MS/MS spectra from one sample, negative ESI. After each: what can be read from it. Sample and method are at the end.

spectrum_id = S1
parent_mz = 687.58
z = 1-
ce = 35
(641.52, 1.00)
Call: Reads as inorganic or metal-containing ion. This scan alone may not settle the call. Estimated probability 0.78. It comes off at 3326 s.

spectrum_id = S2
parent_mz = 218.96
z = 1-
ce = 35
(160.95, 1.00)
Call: Tentatively 2,4-Dichlorophenoxyacetic acid, O=C(O)COc1ccc(Cl)cc1Cl (C8H6Cl2O3, [M-H]-). It comes off at 3331 s.

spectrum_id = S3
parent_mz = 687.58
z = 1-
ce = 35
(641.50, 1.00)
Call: Reads as inorganic or metal-containing ion. This scan alone may not settle the call. Estimated probability 0.78. It comes off at 3328 s.

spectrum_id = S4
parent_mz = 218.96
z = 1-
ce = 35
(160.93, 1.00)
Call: Ion formula C8H5Cl2O3-; adduct and structure open. This scan alone may not settle the call. It comes off at 3324 s.

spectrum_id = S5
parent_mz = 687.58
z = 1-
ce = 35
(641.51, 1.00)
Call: Reads as inorganic or metal-containing ion. This scan alone may not settle the call. Estimated probability 0.78. It comes off at 3325 s.

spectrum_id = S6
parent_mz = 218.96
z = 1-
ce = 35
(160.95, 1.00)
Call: Best ion formula, uncertain: C8H5Cl2O3-. It comes off at 3328 s.

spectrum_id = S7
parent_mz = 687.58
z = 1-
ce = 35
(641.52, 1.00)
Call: Reads as inorganic or metal-containing ion. This scan alone may not settle the call. Estimated probability 0.78. It comes off at 3334 s.

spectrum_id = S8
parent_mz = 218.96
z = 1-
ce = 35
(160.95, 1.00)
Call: Best ion formula, uncertain: C8H5Cl2O3-. It comes off at 3330 s.

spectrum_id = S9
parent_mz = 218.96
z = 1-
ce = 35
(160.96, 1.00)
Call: Ion formula C8H5Cl2O3-; adduct and structure open. This scan alone may not settle the call. It comes off at 3326 s.

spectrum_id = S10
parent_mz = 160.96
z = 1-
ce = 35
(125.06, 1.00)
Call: Best ion formula, uncertain: C6H3Cl2O-. Possibly formed in the source. It comes off at 3332 s.

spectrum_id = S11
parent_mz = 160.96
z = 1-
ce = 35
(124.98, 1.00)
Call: Best ion formula, uncertain: C6H3Cl2O-. Possibly formed in the source. It comes off at 3334 s.

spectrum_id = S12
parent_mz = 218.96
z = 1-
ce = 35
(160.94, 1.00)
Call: Best ion formula, uncertain: C8H5Cl2O3-. This scan alone may not settle the call. It comes off at 3333 s.

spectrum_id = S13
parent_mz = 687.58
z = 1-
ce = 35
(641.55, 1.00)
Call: Reads as inorganic or metal-containing ion. This scan alone may not settle the call. Estimated probability 0.78. It comes off at 3330 s.

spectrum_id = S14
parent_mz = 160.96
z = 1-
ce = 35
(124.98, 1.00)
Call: Best ion formula, uncertain: C6H3Cl2O-. Possibly formed in the source. It comes off at 3329 s.

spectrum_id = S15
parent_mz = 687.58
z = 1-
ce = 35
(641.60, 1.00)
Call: Reads as inorganic or metal-containing ion. This scan alone may not settle the call. Estimated probability 0.78. It comes off at 3332 s.

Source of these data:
Listed for the study as a whole: Jatropha curcas, blank sample
MS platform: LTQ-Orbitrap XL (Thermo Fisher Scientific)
Sample metadata: isolate: KDRI2022_SE15_JC0004; tissue: fruit; dev stage: stage 4; organism: Jatropha curcas
Title: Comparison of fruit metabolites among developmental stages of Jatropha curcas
